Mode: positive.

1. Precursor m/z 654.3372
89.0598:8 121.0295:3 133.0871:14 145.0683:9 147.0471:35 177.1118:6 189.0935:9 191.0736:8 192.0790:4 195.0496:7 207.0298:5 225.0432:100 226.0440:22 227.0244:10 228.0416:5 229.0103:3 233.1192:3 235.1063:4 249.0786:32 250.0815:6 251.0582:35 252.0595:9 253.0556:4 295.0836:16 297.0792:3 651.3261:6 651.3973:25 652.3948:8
Low-mass fragments fit 89.0598 C4H9O2+. RT 328 s.

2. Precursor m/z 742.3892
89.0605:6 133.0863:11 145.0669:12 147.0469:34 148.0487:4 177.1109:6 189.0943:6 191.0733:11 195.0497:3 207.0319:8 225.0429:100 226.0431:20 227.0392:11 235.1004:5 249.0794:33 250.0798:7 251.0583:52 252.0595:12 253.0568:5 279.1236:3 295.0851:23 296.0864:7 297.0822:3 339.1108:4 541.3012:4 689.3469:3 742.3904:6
Low-mass fragments fit 89.0605 C4H9O2+. RT 329 s.

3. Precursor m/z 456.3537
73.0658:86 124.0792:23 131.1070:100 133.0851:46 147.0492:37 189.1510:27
Low-mass fragments fit 131.1070 C7H15O2+, 73.0658 C4H9O+. RT 346 s.

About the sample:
Source given for the study: food metagenome
MS platform: maXis
Study design: Untargeted LC-MS/MS metabolomics of non-fermented liquid foods and beverages such as sauces, juices, milks and sodas, from the Global FoodOmics project. Samples are ethanol extracts of diverse food items, with blanks and a standard mix as controls.
Method: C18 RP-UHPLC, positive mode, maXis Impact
Extract: ethanol
Project: GFOP - Food - Plate8 normalLQ
